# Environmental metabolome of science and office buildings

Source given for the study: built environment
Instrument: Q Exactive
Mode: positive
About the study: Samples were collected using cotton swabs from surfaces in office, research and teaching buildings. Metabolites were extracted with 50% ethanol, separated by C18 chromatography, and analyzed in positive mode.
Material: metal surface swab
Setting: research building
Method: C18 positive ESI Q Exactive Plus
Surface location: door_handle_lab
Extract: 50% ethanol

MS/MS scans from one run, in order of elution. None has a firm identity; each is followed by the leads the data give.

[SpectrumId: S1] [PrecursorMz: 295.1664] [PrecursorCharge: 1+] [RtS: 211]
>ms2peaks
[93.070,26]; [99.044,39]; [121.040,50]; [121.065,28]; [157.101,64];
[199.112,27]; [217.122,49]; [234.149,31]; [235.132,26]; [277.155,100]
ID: Small ions: 157.101 C12H13+, 121.065 C8H9O+, 99.044 C5H7O2+, 93.070 C7H9+. Formula: undetermined. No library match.

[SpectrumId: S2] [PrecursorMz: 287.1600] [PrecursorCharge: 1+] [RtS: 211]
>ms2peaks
[56.050,9] <C3H6N+>; [70.065,11] <C4H8N+>; [109.101,14] <C8H13+>; [113.060,10] <C6H9O2+>; [137.096,15] <C9H13O+>;
[154.122,100] <C9H16NO+>; [172.133,13] <C9H18NO2+>; [197.129,8] <C10H17N2O2+>; [244.154,44] <C12H22NO4+>; [269.136,9]
ID: C13H23N2O5+; most likely C13H22N2O5 as [M+H]+. No structure assigned. Class: Carboxylic acids and derivatives. (p = 0.78)

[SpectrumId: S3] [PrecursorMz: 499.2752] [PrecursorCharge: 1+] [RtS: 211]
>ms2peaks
[87.044,7] <C4H7O2+>; [89.060,54] <C4H9O2+>; [111.044,16] <C6H7O2+>; [133.086,28] <C6H13O3+>; [155.070,51] <C8H11O3+>;
[173.081,100] <C8H13O4+>; [177.112,8] <C8H17O4+>; [217.107,19] <C10H17O5+>; [261.133,21] <C12H21O6+>; [305.159,9] <C14H25O7+>
ID: [M+H]+ of C22H42O12; a weak lead is O=C(O)CCCCC(=O)OCCOCCOCCOCCOCCOCCOCCOCCO or something close to it. (p = 0.51).
Candidates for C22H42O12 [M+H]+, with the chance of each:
- O=C(O)CCCCC(=O)OCCOCCOCCOCCOCCOCCOCCOCCO: 40%
- O=C(CCCCC(=O)OCCOCCOCCOCCO)OCCOCCOCCOCCO: 4%
- other: 56%

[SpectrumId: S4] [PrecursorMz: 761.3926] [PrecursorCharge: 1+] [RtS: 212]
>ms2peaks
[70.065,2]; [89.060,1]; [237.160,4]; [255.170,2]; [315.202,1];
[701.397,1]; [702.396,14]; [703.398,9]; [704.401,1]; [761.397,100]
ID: Small ions: 89.060 C4H9O2+, 70.065 C4H8N+. Formula: undetermined. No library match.

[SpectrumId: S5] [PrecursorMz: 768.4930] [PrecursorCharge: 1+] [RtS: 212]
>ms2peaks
[70.065,5]; [87.044,21] <C4H7O2+>; [89.060,100] <C4H9O2+>; [103.039,20] <C4H7O3+>; [131.070,7] <C6H11O3+>;
[133.086,71] <C6H13O3+>; [177.112,24] <C8H17O4+>; [237.160,9]; [255.170,6]; [768.492,9] <C34H74NO17+ precursor>
ID: C34H74NO17+; most likely C34H70O17 as [M+NH4]+. No structure assigned. Class: Organooxygen compounds. (p = 0.79).
Candidates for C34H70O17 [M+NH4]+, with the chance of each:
- CCOCCOCCOCCOCCOCCOCCOCCOCCOCCOCCOCCOCCOCCOCCOCCOCCO (in silico): 14%
- other: 86%

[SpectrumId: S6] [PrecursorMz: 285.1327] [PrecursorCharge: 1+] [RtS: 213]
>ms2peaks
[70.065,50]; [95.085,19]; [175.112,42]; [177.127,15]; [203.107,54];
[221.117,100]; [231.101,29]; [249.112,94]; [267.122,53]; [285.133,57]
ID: Losses from the precursor: H2O to 267.122, 2 H2O to 249.112, 3 H2O to 231.101, CH2O2 + H2O to 221.117. Small ions: 95.085 C7H11+, 70.065 C4H8N+. Formula: undetermined. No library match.

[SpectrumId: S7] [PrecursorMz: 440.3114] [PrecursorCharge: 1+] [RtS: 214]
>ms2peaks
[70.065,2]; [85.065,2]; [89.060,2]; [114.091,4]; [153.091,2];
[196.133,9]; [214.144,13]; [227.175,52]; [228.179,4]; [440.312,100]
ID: Tentative formulas, best first: C23H42N3O5+ 0.59. Top candidate: [M+H]+ of C23H41N3O5. Under C23H42N3O5+: fragments: 227.175 C12H23N2O2+, 214.144 C11H20NO3+, 196.133 C11H18NO2+, 114.091 C6H12NO+, 85.065 C5H9O+, 70.065 C4H8N+. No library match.

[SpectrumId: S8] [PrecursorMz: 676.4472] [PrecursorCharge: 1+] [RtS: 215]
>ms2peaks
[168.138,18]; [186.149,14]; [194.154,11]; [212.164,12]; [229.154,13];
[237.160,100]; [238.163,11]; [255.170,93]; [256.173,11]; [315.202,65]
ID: Small ions: 168.138 C10H18NO+. Formula: undetermined. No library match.
